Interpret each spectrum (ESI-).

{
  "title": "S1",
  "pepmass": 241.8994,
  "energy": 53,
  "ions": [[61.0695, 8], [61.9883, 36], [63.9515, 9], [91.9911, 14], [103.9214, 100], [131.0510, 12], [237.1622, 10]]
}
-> Reads as inorganic or metal-containing ion. A better scan would help confirm this. Elutes at 959 s.

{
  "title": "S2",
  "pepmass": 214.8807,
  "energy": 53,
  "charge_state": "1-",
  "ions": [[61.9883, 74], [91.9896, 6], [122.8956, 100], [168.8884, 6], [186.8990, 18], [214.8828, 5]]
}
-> Reads as inorganic or metal-containing ion. Elutes at 962 s.

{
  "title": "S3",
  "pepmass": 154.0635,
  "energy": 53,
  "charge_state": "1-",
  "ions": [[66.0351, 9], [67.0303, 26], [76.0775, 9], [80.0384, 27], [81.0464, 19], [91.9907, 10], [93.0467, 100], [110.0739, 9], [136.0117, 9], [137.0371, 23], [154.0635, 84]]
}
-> Precursor loses NH3 to 137.0371. Elutes at 965 s.

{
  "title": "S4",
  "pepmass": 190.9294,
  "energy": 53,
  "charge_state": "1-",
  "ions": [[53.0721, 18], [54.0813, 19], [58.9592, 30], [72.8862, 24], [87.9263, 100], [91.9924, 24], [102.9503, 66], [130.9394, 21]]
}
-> Reads as inorganic or metal-containing ion. Elutes at 965 s.

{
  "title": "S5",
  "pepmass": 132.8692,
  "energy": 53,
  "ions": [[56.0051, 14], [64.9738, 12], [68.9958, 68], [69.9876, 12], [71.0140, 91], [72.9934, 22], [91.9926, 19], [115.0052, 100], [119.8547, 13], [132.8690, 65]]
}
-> Unassigned. The spectrum may be mixed. Elutes at 966 s.

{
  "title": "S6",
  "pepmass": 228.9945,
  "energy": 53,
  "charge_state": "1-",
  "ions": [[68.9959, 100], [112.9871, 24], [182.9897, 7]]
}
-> Ion formula probably C4H3F6O4-. Elutes at 971 s.
Fragment ions: m/z 68.9959 CF3- | m/z 182.9897 C3HF6O2- (loss of CH2O2)

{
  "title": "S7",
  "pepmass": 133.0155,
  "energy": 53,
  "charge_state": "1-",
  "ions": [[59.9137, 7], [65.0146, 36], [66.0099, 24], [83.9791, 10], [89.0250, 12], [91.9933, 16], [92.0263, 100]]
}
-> Ion formula probably C5HN4O-. Some main peaks are unassigned, so the spectrum may be mixed. Elutes at 971 s.

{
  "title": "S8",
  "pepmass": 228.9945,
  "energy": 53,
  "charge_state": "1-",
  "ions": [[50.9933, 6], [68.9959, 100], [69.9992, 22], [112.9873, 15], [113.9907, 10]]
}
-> Composition C4H3F6O4-; not identified further. Class: Organooxygen compounds. A better scan would help confirm this. Elutes at 971 s.
Fragment ions: m/z 68.9959 CF3-

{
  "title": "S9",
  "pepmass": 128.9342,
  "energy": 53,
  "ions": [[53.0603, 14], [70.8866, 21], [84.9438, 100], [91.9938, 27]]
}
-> Reads as inorganic or metal-containing ion. Elutes at 971 s.

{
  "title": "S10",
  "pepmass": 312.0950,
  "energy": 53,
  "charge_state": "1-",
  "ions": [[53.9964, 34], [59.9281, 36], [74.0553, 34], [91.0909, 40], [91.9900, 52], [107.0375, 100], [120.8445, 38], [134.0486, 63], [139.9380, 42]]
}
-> Ion formula probably C11H14N5O6-. A better scan would help confirm this. Some main peaks are unassigned, so the spectrum may be mixed. Elutes at 972 s.

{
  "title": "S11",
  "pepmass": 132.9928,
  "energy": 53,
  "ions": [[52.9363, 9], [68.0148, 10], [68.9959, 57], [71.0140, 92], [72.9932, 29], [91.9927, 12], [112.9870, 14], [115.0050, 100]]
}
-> No annotation. The spectrum may be mixed. Elutes at 975 s.

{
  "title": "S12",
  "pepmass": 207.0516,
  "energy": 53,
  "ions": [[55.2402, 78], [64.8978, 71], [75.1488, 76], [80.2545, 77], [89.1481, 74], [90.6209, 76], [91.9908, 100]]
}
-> Composition C7H11O7-; not identified further. A better scan would help confirm this. Some main peaks are unassigned, so the spectrum may be mixed. Elutes at 978 s.

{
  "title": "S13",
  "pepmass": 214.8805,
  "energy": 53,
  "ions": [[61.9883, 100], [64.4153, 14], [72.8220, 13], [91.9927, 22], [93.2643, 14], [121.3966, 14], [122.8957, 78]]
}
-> Reads as inorganic or metal-containing ion. A better scan would help confirm this. Elutes at 985 s.

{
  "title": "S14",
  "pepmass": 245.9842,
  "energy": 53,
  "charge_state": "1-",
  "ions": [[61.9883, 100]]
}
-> Formula candidates: C4H9NO7PS- 0.27. Elutes at 987 s.

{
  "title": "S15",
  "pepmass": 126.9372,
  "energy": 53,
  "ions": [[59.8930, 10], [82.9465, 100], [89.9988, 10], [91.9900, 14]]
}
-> Reads as inorganic or metal-containing ion. Elutes at 991 s.

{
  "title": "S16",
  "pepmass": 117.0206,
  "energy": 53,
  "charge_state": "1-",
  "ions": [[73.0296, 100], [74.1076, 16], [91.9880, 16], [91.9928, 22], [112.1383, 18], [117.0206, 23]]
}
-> Ion formula probably C5HN4-. This ion alone may not settle the call. Elutes at 991 s.

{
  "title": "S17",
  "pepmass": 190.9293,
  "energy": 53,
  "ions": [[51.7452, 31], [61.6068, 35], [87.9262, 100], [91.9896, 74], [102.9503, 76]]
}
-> Reads as inorganic or metal-containing ion. A better scan would help confirm this. Elutes at 991 s.

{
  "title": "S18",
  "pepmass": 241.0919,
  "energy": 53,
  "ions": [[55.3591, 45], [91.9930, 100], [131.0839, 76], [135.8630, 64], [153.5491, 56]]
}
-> Ion formula probably C7H14N4NaO4-. This ion alone may not settle the call. Some main peaks are unassigned, so the spectrum may be mixed. Elutes at 991 s.

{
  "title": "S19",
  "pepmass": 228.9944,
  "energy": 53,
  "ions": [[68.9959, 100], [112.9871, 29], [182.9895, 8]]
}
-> Ion formula probably C4H3F6O4-. Elutes at 994 s.
Fragment ions: m/z 68.9959 CF3- | m/z 182.9895 C3HF6O2- (loss of CH2O2)

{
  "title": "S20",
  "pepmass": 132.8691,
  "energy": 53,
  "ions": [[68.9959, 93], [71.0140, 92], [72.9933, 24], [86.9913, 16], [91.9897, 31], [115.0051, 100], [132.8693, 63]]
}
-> No confident match or formula. The spectrum may be mixed. Elutes at 994 s.

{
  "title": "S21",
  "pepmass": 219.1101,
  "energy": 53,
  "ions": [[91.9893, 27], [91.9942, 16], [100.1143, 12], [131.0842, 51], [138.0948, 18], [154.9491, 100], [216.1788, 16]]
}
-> Ion formula probably C7H15N4O4-. Some main peaks are unassigned, so the spectrum may be mixed. The spectrum may be mixed. Elutes at 994 s.

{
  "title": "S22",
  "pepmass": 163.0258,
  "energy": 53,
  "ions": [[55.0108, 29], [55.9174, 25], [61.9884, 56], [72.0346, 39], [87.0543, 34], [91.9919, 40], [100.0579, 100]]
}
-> Ion formula probably C6H3N4O2-. A better scan would help confirm this. Some main peaks are unassigned, so the spectrum may be mixed. The spectrum may be mixed. Elutes at 994 s.

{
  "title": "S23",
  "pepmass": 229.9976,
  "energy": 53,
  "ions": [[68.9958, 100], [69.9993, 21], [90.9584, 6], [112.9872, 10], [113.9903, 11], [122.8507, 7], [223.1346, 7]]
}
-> Ion formula probably C4H3F6O4-. What was isolated is the M+1 isotope of that ion. Elutes at 997 s.

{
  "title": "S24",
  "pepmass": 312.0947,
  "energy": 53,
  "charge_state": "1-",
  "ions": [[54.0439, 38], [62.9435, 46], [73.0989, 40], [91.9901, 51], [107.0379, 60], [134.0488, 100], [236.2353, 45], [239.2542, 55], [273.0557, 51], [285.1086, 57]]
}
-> Ion formula probably C11H14N5O6-. Some main peaks are unassigned, so the spectrum may be mixed. Elutes at 997 s.

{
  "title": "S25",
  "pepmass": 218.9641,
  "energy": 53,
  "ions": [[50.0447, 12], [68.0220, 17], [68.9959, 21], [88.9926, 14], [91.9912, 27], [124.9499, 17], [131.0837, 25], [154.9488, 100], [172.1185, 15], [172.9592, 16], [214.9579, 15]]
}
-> Ion formula probably C3H7O7S2-. A better scan would help confirm this. Some main peaks are unassigned, so the spectrum may be mixed. The spectrum may be mixed. Elutes at 998 s.

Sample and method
Mass spectrometer: Thermo Q Exactive Orbitrap
Preparation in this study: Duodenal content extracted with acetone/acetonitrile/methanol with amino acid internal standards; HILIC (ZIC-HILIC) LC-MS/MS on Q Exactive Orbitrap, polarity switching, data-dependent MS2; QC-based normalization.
Run type: pooled QC
Sample: treatment group: Quality Control; material: Duodenum; sample source: Quality Control
Dataset: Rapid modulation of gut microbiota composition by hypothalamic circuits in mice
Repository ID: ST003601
